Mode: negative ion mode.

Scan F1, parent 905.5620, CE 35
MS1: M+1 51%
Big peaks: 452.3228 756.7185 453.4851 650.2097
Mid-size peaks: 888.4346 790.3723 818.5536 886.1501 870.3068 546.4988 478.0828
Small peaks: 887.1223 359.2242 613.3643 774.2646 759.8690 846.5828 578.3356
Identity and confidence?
Tentative composition C42H87N2O14P2-. Another ion of the same compound would help confirm this. Much of the strong signal is not assigned to this ion. Retention time: 5052 s.

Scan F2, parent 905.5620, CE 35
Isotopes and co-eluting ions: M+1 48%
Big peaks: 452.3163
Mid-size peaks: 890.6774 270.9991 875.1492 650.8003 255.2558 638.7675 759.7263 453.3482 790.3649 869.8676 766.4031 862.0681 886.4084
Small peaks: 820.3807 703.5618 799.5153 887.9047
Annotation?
Tentatively the lipid LPE 16:0 (C21H44NO7P, [2M-H]-). Another ion of the same compound would help confirm this. Retention time: 5056 s.

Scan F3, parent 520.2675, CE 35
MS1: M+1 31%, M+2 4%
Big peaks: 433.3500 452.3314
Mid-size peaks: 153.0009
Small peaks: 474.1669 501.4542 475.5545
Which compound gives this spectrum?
Composition C24H43NO9P-; not identified further. This scan alone may not settle the call. Much of the strong signal is not assigned to this ion. Retention time: 5048 s.

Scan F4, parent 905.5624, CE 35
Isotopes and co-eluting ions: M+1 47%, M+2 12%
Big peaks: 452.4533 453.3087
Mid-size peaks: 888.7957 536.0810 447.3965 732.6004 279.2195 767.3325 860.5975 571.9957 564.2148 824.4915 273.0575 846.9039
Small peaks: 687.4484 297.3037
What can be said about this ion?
Tentatively the lipid LPE 16:0 (C21H44NO7P, [2M-H]-). Another ion of the same compound would help confirm this. Retention time: 5061 s.
Fragment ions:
m/z 732.6004 C41H82NO9-

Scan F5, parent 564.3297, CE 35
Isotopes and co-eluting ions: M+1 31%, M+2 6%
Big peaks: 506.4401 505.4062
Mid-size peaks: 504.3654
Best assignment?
Composition C27H51NO9P-; not identified further. This scan alone may not settle the call. Much of the strong signal is not assigned to this ion. Retention time: 5070 s.

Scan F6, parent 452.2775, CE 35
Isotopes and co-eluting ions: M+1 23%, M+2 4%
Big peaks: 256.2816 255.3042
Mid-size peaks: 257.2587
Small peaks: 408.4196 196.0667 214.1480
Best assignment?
Tentative composition C21H43NO7P-. This scan alone may not settle the call. Retention time: 5061 s.

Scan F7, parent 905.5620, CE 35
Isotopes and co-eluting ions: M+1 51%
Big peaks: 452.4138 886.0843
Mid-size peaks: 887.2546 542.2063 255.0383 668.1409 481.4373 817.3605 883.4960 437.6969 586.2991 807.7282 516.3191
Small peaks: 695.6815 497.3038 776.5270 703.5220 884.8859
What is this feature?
Tentatively the lipid LPE 16:0 (C21H44NO7P, [2M-H]-). Another ion of the same compound would help confirm this. Retention time: 5051 s.
Fragment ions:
m/z 516.3191 C26H46NO9-
m/z 481.4373 C29H57N2O3-
m/z 255.0383 C6H12N2O7P-

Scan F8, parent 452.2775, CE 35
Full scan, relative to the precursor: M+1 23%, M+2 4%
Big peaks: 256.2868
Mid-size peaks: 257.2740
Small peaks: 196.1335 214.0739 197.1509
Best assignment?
Tentative composition C21H43NO7P-. This scan alone may not settle the call. Retention time: 5057 s.

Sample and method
Listed for the study as a whole: Petroselinum crispum, blank sample
Acquired on: LTQ-FT (Thermo Fisher Scientific)
Run details: tissue: shoot; cultivar: Paramount; treatment: cultivation shelf grown; organism: Petroselinum crispum
Dataset: LC-MS analysis of parsley
